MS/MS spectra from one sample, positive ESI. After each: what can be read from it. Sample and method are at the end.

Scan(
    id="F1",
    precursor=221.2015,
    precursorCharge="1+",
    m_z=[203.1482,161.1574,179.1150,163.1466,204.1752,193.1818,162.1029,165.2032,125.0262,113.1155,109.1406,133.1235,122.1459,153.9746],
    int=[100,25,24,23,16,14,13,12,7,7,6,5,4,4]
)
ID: Losses from the precursor: NH3 to 204.1752. Formula: undetermined. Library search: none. tR 887 s.

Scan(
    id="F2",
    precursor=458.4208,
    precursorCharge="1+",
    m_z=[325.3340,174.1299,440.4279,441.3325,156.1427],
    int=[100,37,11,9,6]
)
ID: Ion formula probably C27H56NO4+. A better scan would help confirm this. tR 889 s.

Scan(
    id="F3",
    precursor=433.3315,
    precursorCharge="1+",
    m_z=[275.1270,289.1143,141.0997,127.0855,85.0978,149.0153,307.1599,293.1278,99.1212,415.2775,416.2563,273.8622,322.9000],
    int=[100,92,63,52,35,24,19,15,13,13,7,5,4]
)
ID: Ion formula probably C27H45O4+. A better scan would help confirm this. Much of the strong signal is not assigned to this ion. tR 892 s.

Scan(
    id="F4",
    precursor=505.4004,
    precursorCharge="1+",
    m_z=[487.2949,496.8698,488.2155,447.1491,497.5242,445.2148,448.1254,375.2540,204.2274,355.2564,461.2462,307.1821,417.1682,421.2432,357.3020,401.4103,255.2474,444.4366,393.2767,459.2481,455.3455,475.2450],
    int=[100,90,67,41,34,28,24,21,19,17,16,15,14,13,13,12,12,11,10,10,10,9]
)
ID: Ion formula probably C30H53N2O4+. A better scan would help confirm this. Much of the strong signal is not assigned to this ion. tR 894 s.

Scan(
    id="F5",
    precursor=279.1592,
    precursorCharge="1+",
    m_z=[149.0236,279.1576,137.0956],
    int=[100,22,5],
    annotation=["C8H5O3+","C16H23O4+ precursor","C9H13O+"]
)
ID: Tentatively Dibutyl phthalate, CCCCOC(=O)c1ccccc1C(=O)OCCCC or a related isomer (C16H22O4, [M+H]+). Class: Benzene and substituted derivatives. tR 896 s.
Candidates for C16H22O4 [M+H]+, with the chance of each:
  Dibutyl phthalate, CCCCOC(=O)c1ccccc1C(=O)OCCCC: 51%
  Diisobutyl phthalate, CC(C)COC(=O)c1ccccc1C(=O)OCC(C)C: 7%
  MEHP, CCCCC(CC)COC(=O)c1ccccc1C(=O)O: 5%
  none of these: 37%

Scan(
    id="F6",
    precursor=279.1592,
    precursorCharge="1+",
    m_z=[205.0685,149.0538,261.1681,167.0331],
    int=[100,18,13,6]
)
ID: Composition C16H23O4+; not identified further. A better scan would help confirm this. Much of the strong signal is not assigned to this ion. tR 896 s.

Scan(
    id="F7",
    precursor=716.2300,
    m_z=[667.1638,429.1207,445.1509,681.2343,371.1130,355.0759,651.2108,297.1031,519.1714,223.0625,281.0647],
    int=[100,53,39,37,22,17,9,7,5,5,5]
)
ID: Likely siloxane background ion. A better scan would help confirm this. tR 900 s.

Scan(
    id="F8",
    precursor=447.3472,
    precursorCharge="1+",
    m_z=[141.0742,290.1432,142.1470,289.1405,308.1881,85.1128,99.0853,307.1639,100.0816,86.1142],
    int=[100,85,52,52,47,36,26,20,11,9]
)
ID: Ion formula probably C28H47O4+. A better scan would help confirm this. Much of the strong signal is not assigned to this ion. tR 903 s.

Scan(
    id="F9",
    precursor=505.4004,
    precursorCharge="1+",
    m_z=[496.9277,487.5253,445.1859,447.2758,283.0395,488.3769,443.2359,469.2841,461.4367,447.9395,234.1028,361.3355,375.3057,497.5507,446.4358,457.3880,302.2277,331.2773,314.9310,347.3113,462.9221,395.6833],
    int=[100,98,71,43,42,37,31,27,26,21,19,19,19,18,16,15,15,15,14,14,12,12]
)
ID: Ion formula probably C30H53N2O4+. A better scan would help confirm this. Much of the strong signal is not assigned to this ion. tR 904 s.

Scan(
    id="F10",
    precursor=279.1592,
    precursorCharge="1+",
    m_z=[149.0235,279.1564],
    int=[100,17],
    annotation=["C8H5O3+","C16H23O4+ precursor"]
)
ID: Tentatively Dibutyl phthalate, CCCCOC(=O)c1ccccc1C(=O)OCCCC or a related isomer (C16H22O4, [M+H]+). Class: Benzene and substituted derivatives. tR 907 s.
Candidates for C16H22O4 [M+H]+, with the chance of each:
  Dibutyl phthalate, CCCCOC(=O)c1ccccc1C(=O)OCCCC: 51%
  Diisobutyl phthalate, CC(C)COC(=O)c1ccccc1C(=O)OCC(C)C: 7%
  MEHP, CCCCC(CC)COC(=O)c1ccccc1C(=O)O: 5%
  none of these: 37%

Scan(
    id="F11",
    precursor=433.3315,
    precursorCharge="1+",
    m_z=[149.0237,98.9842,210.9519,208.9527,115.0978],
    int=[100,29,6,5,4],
    annotation=["C8H5O3+","","","",""]
)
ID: Ion formula probably C27H45O4+. tR 907 s.
Candidates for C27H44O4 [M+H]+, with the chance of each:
  2-O-decyl 1-O-nonyl benzene-1,2-dicarboxylate, CCCCCCCCCCOC(=O)c1ccccc1C(=O)OCCCCCCCCC: 16%
  none of these: 84%

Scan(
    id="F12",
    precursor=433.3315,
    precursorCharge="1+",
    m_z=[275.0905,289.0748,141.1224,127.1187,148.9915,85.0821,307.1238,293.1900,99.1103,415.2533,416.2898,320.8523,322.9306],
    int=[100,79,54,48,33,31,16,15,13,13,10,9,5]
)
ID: Ion formula probably C27H45O4+. A better scan would help confirm this. Much of the strong signal is not assigned to this ion. tR 908 s.

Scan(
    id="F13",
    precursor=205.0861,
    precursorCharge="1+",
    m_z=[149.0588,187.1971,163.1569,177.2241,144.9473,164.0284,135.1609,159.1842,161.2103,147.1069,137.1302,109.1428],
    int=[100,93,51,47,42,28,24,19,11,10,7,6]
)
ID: Ion formula probably C12H13O3+. A better scan would help confirm this. Much of the strong signal is not assigned to this ion. tR 915 s.

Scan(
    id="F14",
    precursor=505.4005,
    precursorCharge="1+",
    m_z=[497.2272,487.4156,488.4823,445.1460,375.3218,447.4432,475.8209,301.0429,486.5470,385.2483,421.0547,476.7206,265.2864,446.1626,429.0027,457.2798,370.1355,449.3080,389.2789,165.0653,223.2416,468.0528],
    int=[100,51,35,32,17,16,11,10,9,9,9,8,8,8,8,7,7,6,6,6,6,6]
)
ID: Ion formula probably C30H53N2O4+. A better scan would help confirm this. Much of the strong signal is not assigned to this ion. tR 917 s.

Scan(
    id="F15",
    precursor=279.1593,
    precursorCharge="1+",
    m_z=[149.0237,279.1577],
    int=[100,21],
    annotation=["C8H5O3+","C16H23O4+ precursor"]
)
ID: Tentatively Dibutyl phthalate, CCCCOC(=O)c1ccccc1C(=O)OCCCC or a related isomer (C16H22O4, [M+H]+). Class: Benzene and substituted derivatives. tR 917 s.
Candidates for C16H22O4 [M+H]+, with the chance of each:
  Dibutyl phthalate, CCCCOC(=O)c1ccccc1C(=O)OCCCC: 51%
  Diisobutyl phthalate, CC(C)COC(=O)c1ccccc1C(=O)OCC(C)C: 7%
  MEHP, CCCCC(CC)COC(=O)c1ccccc1C(=O)O: 5%
  none of these: 37%

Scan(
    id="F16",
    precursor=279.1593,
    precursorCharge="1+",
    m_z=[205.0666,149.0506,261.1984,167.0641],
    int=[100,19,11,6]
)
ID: Composition C16H23O4+; not identified further. A better scan would help confirm this. Much of the strong signal is not assigned to this ion. tR 918 s.

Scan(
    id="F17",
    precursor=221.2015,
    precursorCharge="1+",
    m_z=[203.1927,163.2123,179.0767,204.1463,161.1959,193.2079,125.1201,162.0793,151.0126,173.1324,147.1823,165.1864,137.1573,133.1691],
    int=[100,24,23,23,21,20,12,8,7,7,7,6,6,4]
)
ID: Losses from the precursor: CO to 193.2079. Formula: undetermined. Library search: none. tR 921 s.

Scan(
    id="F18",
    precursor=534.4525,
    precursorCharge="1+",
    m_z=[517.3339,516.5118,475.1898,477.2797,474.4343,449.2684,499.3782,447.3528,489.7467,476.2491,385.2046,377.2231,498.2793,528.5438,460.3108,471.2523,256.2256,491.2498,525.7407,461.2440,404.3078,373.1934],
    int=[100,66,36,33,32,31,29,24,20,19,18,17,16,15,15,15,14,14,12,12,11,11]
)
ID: Ion formula probably C33H60NO4+. A better scan would help confirm this. tR 922 s.

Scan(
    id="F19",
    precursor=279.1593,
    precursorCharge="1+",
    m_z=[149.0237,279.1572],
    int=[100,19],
    annotation=["C8H5O3+","C16H23O4+ precursor"]
)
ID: Tentatively Dibutyl phthalate, CCCCOC(=O)c1ccccc1C(=O)OCCCC or a related isomer (C16H22O4, [M+H]+). Class: Benzene and substituted derivatives. tR 926 s.
Candidates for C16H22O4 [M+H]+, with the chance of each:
  Dibutyl phthalate, CCCCOC(=O)c1ccccc1C(=O)OCCCC: 51%
  Diisobutyl phthalate, CC(C)COC(=O)c1ccccc1C(=O)OCC(C)C: 7%
  MEHP, CCCCC(CC)COC(=O)c1ccccc1C(=O)O: 5%
  none of these: 37%

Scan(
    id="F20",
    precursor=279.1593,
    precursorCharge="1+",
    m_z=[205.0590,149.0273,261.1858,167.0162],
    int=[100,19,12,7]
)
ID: Composition C16H23O4+; not identified further. A better scan would help confirm this. Much of the strong signal is not assigned to this ion. tR 926 s.

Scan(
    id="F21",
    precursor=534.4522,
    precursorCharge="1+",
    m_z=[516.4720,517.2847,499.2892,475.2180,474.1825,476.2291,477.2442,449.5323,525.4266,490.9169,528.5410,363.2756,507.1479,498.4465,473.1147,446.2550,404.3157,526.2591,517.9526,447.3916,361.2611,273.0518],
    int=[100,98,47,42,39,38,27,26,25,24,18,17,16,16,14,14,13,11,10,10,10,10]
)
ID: Ion formula probably C33H60NO4+. A better scan would help confirm this. Much of the strong signal is not assigned to this ion. tR 931 s.

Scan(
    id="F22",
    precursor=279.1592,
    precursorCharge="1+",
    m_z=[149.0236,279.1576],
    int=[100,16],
    annotation=["C8H5O3+","C16H23O4+ precursor"]
)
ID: Tentatively Dibutyl phthalate, CCCCOC(=O)c1ccccc1C(=O)OCCCC or a related isomer (C16H22O4, [M+H]+). Class: Benzene and substituted derivatives. tR 936 s.
Candidates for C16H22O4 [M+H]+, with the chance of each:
  Dibutyl phthalate, CCCCOC(=O)c1ccccc1C(=O)OCCCC: 51%
  Diisobutyl phthalate, CC(C)COC(=O)c1ccccc1C(=O)OCC(C)C: 7%
  MEHP, CCCCC(CC)COC(=O)c1ccccc1C(=O)O: 5%
  none of these: 37%

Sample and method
Mass spectrometer: LTQ Velos ETD
Study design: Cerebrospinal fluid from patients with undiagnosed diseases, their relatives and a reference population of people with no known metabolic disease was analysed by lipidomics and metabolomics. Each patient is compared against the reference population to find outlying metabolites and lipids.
Run type: pooled QC
Method: LC-MS/MS lipidomics, positive mode
Data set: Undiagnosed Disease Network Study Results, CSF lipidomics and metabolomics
